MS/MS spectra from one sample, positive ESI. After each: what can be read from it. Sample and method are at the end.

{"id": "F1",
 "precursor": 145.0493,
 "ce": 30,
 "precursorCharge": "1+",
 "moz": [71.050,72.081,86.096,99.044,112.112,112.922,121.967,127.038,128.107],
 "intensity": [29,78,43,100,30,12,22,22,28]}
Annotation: Precursor loses H2O to 127.038, CH2O2 to 99.044, C2H2O3 to 71.050. Small ions: 99.044 C5H7O2+, 71.050 C4H7O+. No confident formula. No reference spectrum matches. It comes off at 36 s.

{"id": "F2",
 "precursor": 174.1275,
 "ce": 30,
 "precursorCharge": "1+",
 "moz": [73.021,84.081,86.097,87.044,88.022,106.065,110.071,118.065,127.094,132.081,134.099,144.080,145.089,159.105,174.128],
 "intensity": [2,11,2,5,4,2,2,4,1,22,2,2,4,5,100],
 "label": ["","C5H10N+ (C7H6 lost)","C5H12N+ (C7H4 lost)","","","C7H8N+ (C5H8 lost)","","C8H8N+ (C4H8 lost)","","C9H10N+ (C3H6 lost)","","C10H10N+ (C2H6 lost)","C10H11N+•","C11H13N+•","precursor"]}
Annotation: [M+H]+ of C12H15N; probably 2,2,4-Trimethyl-1,2-dihydroquinoline, CC1=CC(C)(C)Nc2ccccc21 or a near isomer. Likely class: Quinolines and derivatives. It comes off at 37 s.
Structure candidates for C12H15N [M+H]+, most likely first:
2,2,4-Trimethyl-1,2-dihydroquinoline, CC1=CC(C)(C)Nc2ccccc21 0.44
none of these 0.56

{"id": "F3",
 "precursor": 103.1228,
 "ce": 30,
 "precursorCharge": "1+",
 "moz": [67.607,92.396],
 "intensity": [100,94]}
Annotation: Composition C5H15N2+; not identified further. May be an in-source fragment. Much of the strong signal is not assigned to this ion. It comes off at 38 s.

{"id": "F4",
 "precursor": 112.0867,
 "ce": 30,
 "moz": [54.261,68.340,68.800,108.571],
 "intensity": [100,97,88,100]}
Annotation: Composition C5H10N3+; not identified further. Another ion of the same compound would help confirm this. Much of the strong signal is not assigned to this ion. It comes off at 39 s.

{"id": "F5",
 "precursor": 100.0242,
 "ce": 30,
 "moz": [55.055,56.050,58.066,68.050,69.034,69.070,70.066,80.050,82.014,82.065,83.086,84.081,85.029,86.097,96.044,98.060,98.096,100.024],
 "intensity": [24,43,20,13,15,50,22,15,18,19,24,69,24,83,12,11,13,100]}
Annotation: Precursor loses H2O to 82.014. No confident formula. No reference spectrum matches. It comes off at 39 s.

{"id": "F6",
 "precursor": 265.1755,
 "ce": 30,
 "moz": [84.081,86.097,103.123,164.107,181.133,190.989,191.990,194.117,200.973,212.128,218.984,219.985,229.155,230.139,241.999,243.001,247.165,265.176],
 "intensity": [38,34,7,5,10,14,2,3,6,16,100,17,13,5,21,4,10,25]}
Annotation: C11H25N2O5+; most likely C11H24N2O5 as [M+H]+. No structure assigned. Much of the strong signal is not assigned to this ion. It comes off at 40 s.

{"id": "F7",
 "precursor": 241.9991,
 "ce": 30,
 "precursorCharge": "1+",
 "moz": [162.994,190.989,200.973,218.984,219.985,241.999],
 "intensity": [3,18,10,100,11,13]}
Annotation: Likely inorganic or metal-containing ion. It comes off at 40 s.

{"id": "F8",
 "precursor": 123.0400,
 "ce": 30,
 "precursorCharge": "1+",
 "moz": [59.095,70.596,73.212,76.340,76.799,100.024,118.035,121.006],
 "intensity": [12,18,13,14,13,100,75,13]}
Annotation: Likely magnesium adduct ion: MgC4H7N2O+. A better scan would help confirm this. It comes off at 40 s.

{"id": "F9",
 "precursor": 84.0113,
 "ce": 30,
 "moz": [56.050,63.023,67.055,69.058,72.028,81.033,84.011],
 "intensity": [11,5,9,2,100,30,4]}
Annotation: No confident formula. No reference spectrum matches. The spectrum may be mixed. It comes off at 40 s.

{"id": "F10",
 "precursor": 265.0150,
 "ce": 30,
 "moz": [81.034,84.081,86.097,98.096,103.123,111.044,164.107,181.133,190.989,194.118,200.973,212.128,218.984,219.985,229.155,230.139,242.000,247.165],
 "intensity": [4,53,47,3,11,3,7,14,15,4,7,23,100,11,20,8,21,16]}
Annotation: No confident formula. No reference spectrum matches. It comes off at 40 s.

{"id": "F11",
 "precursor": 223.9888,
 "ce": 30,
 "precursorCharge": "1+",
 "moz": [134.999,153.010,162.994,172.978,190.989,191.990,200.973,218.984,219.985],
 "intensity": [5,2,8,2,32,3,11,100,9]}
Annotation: Likely metal adduct ion. It comes off at 40 s.

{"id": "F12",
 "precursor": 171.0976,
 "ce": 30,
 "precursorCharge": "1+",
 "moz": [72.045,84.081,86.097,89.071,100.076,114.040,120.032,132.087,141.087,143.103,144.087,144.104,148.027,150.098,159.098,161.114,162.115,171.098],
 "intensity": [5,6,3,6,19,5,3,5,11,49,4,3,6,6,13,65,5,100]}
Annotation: Likely magnesium adduct ion: MgC6H15N2O2+. It comes off at 41 s.

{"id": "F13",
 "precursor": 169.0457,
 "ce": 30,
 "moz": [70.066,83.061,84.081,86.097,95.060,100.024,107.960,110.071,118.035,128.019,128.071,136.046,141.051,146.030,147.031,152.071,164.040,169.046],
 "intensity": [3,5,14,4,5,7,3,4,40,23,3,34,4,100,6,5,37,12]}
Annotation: Likely magnesium adduct ion: MgC5H9N2O3+. It comes off at 41 s.

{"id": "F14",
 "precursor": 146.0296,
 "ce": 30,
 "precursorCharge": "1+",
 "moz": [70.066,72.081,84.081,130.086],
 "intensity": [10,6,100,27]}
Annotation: Likely magnesium adduct ion: MgC3H8NO4+. A better scan would help confirm this. It comes off at 41 s.

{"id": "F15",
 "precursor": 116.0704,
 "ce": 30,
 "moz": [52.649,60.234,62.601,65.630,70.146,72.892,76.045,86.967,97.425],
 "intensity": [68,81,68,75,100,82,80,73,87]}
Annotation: Composition C5H10NO2+; not identified further. May be an in-source fragment. Much of the strong signal is not assigned to this ion. It comes off at 42 s.

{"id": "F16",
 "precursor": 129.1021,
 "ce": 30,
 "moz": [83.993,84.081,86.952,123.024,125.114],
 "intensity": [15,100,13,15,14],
 "label": ["","C5H10N+ (CH3NO lost)","","",""]}
Annotation: C6H13N2O+; most likely C6H12N2O as [M+H]+. No structure assigned. It comes off at 42 s.
Structure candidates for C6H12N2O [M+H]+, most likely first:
NC1CCCCNC1=O 0.33
none of these 0.67

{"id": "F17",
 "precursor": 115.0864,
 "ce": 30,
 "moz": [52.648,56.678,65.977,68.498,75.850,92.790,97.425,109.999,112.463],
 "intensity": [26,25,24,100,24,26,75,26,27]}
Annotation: Composition C5H11N2O+; not identified further. Another ion of the same compound would help confirm this. Much of the strong signal is not assigned to this ion. It comes off at 43 s.

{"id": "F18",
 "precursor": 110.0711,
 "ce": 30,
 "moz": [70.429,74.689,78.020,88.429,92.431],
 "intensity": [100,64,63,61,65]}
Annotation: Composition C5H8N3+; not identified further. May be an in-source fragment. Much of the strong signal is not assigned to this ion. It comes off at 43 s.

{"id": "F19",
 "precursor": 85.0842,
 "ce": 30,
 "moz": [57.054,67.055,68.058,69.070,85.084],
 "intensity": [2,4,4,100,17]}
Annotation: Composition C5H10N+; not identified further. What was isolated is the M+1 isotope of that ion. It comes off at 43 s.

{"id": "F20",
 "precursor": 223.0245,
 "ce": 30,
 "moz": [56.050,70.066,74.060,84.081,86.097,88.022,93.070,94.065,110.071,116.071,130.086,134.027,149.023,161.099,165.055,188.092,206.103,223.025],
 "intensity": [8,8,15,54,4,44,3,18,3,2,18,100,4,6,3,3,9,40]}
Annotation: Small ions: 74.060 C3H8NO+. No confident formula. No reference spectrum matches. It comes off at 45 s.

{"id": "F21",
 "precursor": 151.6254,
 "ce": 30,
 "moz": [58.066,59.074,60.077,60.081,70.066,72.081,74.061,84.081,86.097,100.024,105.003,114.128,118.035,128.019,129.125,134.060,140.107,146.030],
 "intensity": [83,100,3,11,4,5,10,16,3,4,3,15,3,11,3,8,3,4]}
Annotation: No confident formula. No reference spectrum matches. It comes off at 45 s.

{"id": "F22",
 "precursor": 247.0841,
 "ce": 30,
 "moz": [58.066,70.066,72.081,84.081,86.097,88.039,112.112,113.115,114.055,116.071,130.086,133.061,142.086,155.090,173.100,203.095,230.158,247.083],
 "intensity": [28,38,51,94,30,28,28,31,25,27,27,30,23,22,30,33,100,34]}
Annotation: Precursor loses CO2 to 203.095. Small ions: 142.086 C7H12NO2+, 130.086 C6H12NO2+, 116.071 C5H10NO2+, 114.055 C5H8NO2+, 112.112 C7H14N+, 88.039 C3H6NO2+, 86.097 C5H12N+, 84.081 C5H10N+, 72.081 C4H10N+, 70.066 C4H8N+, 58.066 C3H8N+. No confident formula. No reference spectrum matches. It comes off at 45 s.

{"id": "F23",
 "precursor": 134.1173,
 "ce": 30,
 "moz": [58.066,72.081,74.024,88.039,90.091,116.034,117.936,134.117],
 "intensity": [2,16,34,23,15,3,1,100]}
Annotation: Tentative composition C6H16NO2+. It comes off at 46 s.

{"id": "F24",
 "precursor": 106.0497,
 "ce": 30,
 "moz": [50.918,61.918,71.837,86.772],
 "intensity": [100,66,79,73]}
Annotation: Tentative composition C3H8NO3+. A better scan would help confirm this. Much of the strong signal is not assigned to this ion. It comes off at 46 s.

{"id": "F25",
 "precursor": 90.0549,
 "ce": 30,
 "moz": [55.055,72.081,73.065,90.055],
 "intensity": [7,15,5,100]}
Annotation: Composition C3H8NO2+; not identified further. It comes off at 46 s.

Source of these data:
Mass spectrometer: Thermo Scientific Q Exactive Plus
Accession: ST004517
